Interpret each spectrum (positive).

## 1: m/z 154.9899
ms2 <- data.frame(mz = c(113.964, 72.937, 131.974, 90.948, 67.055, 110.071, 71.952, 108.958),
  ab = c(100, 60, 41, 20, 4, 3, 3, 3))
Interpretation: Reads as inorganic or metal-containing ion. Eluted at 206 s.

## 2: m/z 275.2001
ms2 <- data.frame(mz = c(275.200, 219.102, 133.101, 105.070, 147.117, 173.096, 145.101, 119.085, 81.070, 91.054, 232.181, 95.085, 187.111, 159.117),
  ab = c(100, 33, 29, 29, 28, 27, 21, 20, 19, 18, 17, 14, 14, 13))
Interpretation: Composition C18H27O2+; not identified further. Likely class: Fatty Acyls. Eluted at 207 s.
Assigned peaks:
- 275.200 precursor
- 187.111 C13H15O+ (C5H12O lost)
- 173.096 C12H13O+
- 159.117 C12H15+
- 147.117 C11H15+
- 145.101 C11H13+
- 133.101 C10H13+
- 119.085 C9H11+
- 105.070 C8H9+
- 95.085 C7H11+
- 91.054 C7H7+
- 81.070 C6H9+

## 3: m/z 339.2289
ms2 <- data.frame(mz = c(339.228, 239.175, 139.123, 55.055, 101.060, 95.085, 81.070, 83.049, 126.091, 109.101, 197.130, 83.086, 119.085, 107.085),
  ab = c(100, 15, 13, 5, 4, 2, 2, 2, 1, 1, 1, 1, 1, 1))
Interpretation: Tentative composition C18H31N2O4+. This scan alone may not settle the call. Eluted at 209 s.
Assigned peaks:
- 339.228 precursor
- 239.175 C13H23N2O2+
- 139.123 C8H15N2+
- 126.091 C7H12NO+
- 119.085 C9H11+
- 109.101 C8H13+
- 107.085 C8H11+
- 101.060 C5H9O2+
- 95.085 C7H11+
- 83.086 C6H11+
- 83.049 C5H7O+
- 81.070 C6H9+
- 55.055 C4H7+

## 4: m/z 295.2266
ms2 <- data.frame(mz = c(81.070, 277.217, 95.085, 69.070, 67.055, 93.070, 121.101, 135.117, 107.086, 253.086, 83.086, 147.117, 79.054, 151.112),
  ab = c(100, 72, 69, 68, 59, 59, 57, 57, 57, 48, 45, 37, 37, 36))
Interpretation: Losses from the precursor: H2O to 277.217. Low-mass fragments fit 151.112 C10H15O+, 147.117 C11H15+, 135.117 C10H15+, 121.101 C9H13+, 107.086 C8H11+, 95.085 C7H11+, 93.070 C7H9+, 83.086 C6H11+, 81.070 C6H9+, 79.054 C6H7+, 69.070 C5H9+, 67.055 C5H7+. Eluted at 210 s.

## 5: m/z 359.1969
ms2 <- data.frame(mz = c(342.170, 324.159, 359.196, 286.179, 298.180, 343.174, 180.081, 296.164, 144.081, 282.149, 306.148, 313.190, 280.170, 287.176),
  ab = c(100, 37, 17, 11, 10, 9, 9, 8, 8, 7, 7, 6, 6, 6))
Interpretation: C20H27N2O4+; most likely C20H26N2O4 as [M+H]+. No structure assigned. Eluted at 213 s.
Structure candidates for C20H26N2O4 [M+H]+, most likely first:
- O=C(O)CCCCCCCC1NC(C(=O)O)Cc2c1[nH]c1ccccc21 (in silico): 0.17
- none of these: 0.83
Assigned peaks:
- 359.196 precursor
- 342.170 C20H24NO4+ (NH3 lost)
- 324.159 C20H22NO3+ (H2O + NH3 lost)
- 313.190 C19H25N2O2+ (CH2O2 lost)
- 306.148 C20H20NO2+ (2 H2O + NH3 lost)
- 298.180 C19H24NO2+ (CH3NO2 lost)
- 296.164 C19H22NO2+ (CH5NO2 lost)
- 287.176 C17H23N2O2+ (C3H4O2 lost)
- 286.179 C18H24NO2+ (C2H3NO2 lost)
- 282.149 C18H20NO2+ (C2H7NO2 lost)
- 280.170 C19H22NO+ (CH5NO3 lost)
- 180.081 C13H10N+
- 144.081 C10H10N+

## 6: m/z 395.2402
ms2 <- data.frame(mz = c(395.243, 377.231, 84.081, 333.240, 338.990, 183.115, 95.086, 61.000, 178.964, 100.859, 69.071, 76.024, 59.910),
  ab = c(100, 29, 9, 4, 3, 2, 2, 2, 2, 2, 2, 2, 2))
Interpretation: Losses from the precursor: H2O to 377.231. Low-mass fragments fit 95.086 C7H11+, 84.081 C5H10N+, 69.071 C5H9+. Possible markers: 84.081 (lysine or pipecolate immonium). Eluted at 213 s.

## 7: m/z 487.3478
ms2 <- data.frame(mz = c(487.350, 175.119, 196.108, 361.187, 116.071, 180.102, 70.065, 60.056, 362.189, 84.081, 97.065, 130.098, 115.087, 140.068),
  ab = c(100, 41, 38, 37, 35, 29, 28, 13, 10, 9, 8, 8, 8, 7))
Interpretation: Low-mass fragments fit 116.071 C5H10NO2+, 115.087 C5H11N2O+, 97.065 C6H9O+, 84.081 C5H10N+, 70.065 C4H8N+. Possible markers: 84.081 (lysine or pipecolate immonium), 70.065 (proline immonium). Eluted at 213 s.

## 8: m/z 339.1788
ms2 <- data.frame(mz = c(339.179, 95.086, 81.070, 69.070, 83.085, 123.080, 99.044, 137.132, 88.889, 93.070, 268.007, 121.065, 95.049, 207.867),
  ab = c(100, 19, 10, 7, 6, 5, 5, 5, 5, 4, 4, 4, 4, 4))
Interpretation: Tentative composition C18H27O6+. This scan alone may not settle the call. Eluted at 214 s.
Assigned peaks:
- 339.179 precursor
- 137.132 C10H17+
- 123.080 C8H11O+
- 121.065 C8H9O+
- 99.044 C5H7O2+
- 95.086 C7H11+
- 95.049 C6H7O+
- 93.070 C7H9+
- 83.085 C6H11+
- 81.070 C6H9+
- 69.070 C5H9+

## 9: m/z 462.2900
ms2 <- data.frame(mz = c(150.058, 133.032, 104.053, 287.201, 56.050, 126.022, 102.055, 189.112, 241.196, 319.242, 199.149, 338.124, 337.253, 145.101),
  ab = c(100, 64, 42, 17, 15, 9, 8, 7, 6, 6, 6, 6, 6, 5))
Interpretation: Tentative composition C23H44NO6S+. Eluted at 215 s.
Assigned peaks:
- 241.196 C18H25+
- 199.149 C15H19+
- 189.112 C9H17O4+
- 150.058 C5H12NO2S+
- 145.101 C11H13+
- 133.032 C5H9O2S+
- 126.022 C2H8NO3S+
- 104.053 C4H10NS+
- 102.055 C4H8NO2+
- 56.050 C3H6N+

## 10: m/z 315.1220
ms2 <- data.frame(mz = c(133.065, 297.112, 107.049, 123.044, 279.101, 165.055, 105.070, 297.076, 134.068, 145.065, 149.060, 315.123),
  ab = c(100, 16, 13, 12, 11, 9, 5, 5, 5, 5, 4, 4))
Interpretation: Tentatively 6-Hydroxyenterolactone, O=C1OCC(Cc2cccc(O)c2)C1Cc1cc(O)ccc1O or a related isomer (C18H18O5, [M+H]+). Likely class: Furanoid lignans. Eluted at 217 s.
Structure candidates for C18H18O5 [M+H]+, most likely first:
- 5-Hydroxyenterolactone, O=C1OCC(Cc2cccc(O)c2)C1Cc1cc(O)cc(O)c1: 0.26
- 4'-Hydroxyenterolactone, O=C1OCC(Cc2ccc(O)c(O)c2)C1Cc1cccc(O)c1: 0.10
- 4-Hydroxyenterolactone, O=C1OCC(Cc2cccc(O)c2)C1Cc1ccc(O)c(O)c1: 0.08
- 6'-Hydroxyenterolactone, O=C1OCC(Cc2cc(O)ccc2O)C1Cc1cccc(O)c1: 0.04
- 6-Hydroxyenterolactone, O=C1OCC(Cc2cccc(O)c2)C1Cc1cc(O)ccc1O: 0.04
- none of these: 0.48
Assigned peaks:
- 315.123 precursor
- 297.112 C18H17O4+ (H2O lost)
- 279.101 C18H15O3+ (2 H2O lost)
- 165.055 C9H9O3+
- 145.065 C10H9O+
- 133.065 C9H9O+
- 123.044 C7H7O2+
- 107.049 C7H7O+
- 105.070 C8H9+

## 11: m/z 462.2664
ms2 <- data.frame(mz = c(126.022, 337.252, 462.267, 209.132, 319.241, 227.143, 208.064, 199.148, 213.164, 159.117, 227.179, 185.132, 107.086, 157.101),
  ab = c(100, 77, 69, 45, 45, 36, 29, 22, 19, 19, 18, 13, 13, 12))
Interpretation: Tentative composition C26H40NO4S+. Eluted at 217 s.
Assigned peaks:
- 462.267 precursor
- 337.252 C24H33O+
- 319.241 C24H31+
- 227.179 C17H23+
- 227.143 C16H19O+
- 213.164 C16H21+
- 209.132 C16H17+
- 208.064 C7H14NO4S+
- 199.148 C15H19+
- 185.132 C14H17+
- 159.117 C12H15+
- 157.101 C12H13+
- 126.022 C2H8NO3S+
- 107.086 C8H11+

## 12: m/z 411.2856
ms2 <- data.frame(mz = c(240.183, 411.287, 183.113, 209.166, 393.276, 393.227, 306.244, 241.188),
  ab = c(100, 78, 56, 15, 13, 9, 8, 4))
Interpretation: Tentative composition C22H39N2O5+. This scan alone may not settle the call. Eluted at 219 s.
Assigned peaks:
- 411.287 precursor
- 393.276 C22H37N2O4+ (H2O lost)
- 306.244 C19H32NO2+
- 183.113 C9H15N2O2+

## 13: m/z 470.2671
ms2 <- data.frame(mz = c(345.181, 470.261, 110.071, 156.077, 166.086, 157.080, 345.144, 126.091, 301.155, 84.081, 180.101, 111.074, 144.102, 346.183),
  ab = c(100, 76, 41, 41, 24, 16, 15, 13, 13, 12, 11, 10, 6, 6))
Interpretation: Low-mass fragments fit 156.077 C6H10N3O2+, 144.102 C7H14NO2+, 126.091 C7H12NO+, 110.071 C5H8N3+, 84.081 C5H10N+. Possible markers: 110.071 (histidine immonium). Eluted at 219 s.

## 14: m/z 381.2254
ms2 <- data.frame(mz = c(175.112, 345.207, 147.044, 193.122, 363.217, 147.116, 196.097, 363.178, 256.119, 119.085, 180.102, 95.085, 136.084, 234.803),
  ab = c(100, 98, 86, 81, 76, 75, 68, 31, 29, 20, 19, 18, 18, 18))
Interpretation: Tentative composition C21H33O6+. This scan alone may not settle the call. Eluted at 220 s.
Assigned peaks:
- 363.217 C21H31O5+ (H2O lost)
- 345.207 C21H29O4+ (2 H2O lost)
- 193.122 C12H17O2+
- 175.112 C12H15O+
- 147.116 C11H15+
- 147.044 C9H7O2+
- 119.085 C9H11+
- 95.085 C7H11+

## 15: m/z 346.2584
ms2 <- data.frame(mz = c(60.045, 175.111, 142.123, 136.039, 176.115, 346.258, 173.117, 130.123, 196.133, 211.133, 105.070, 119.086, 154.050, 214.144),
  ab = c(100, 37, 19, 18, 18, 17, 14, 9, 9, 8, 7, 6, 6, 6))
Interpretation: C18H36NO5+; most likely C18H35NO5 as [M+H]+. No structure assigned. Likely class: Fatty Acyls. This scan alone may not settle the call. Eluted at 220 s.
Assigned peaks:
- 346.258 precursor
- 214.144 C11H20NO3+
- 175.111 C12H15O+
- 173.117 C9H17O3+
- 154.050 C7H8NO3+
- 142.123 C8H16NO+
- 136.039 C7H6NO2+
- 130.123 C7H16NO+
- 119.086 C9H11+
- 105.070 C8H9+
- 60.045 C2H6NO+

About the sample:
Source: Mus musculus
Mass spectrometer: Q Exactive
Study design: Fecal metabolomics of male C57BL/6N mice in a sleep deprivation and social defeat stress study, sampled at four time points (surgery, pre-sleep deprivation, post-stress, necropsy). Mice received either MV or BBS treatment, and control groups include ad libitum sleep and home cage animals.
Sample metadata: material: stool; strain: C57BL/6N; sleep: ad libitum; method: C18 reverse phase, positive mode, Q Exactive; extract: methanol-water (1:1); time: surgery; treatment: MV; latitude and longitude as deposited: 42.06 N, 87.67 W
Project: ONR Primary - Stool
